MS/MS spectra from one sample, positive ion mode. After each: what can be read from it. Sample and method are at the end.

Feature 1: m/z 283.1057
(122.097, 25) [C8H12N+]
(123.080, 26) [C8H11O+]
(130.065, 22) [C9H8N+]
(151.050, 42) [C7H7N2O2+]
(163.050, 174) [C8H7N2O2+]
(164.054, 31)
(181.074, 32) [C10H10N2Na+]
(209.079, 19)
(210.054, 22) [C11H9NNaO2+]
(219.113, 538) [C12H15N2O2+]
(220.117, 151)
(227.080, 57) [C11H12N2NaO2+]
(236.139, 30)
(241.118, 26)
(264.077, 42)
(265.080, 24)
(265.118, 36)
(283.105, 999) [C14H16N2NaO3+ (precursor)]
What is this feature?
Ion formula probably C14H16N2NaO3+. (p = 0.58). Eluted at 3.4 min.

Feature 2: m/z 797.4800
(101.071, 400) [C4H9N2O+]
(169.134, 303) [C9H17N2O+]
(197.129, 320) [C10H17N2O2+]
(226.119, 924) [C10H16N3O3+]
(230.114, 356)
(325.187, 541)
(339.203, 582)
(354.165, 221) [C16H24N3O6+]
(410.277, 235)
(438.271, 446)
(468.246, 714)
(567.314, 999)
(581.331, 424)
(652.404, 315)
(680.398, 552)
(682.393, 237)
(698.406, 254) [C32H56N7O10+]
(797.479, 392) [C37H65N8O11+ (precursor)]
What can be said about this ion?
C37H65N8O11+; most likely C37H64N8O11 as [M+H]+. No structure assigned. (p = 0.81). Eluted at 3.5 min.

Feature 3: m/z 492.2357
(113.060, 27)
(115.075, 27)
(123.080, 58) [C8H11O+]
(170.045, 31)
(203.103, 42) [C8H15N2O4+]
(231.098, 81) [C9H15N2O5+]
(262.144, 119) [C15H20NO3+]
(327.171, 81) [C19H23N2O3+]
(357.181, 31)
(373.176, 999) [C20H25N2O5+]
(374.179, 129)
(383.197, 93) [C22H27N2O4+]
(385.176, 143) [C21H25N2O5+]
(428.218, 67) [C23H30N3O5+]
(431.218, 46) [C23H31N2O6+]
(474.165, 27)
(474.224, 30)
(492.234, 225) [C24H34N3O8+ (precursor)]
Which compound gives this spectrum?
C24H34N3O8+; most likely C24H33N3O8 as [M+H]+. No structure assigned. (p = 0.88). Eluted at 4.9 min.

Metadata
Source: Streptomyces sp.
Instrument: Q Exactive
Run details: method: C18 reversed phase, positive mode DDA, Q Exactive; extract: methanol; material: culture extract; medium: ISP-2 agar; time: 14 days
Project: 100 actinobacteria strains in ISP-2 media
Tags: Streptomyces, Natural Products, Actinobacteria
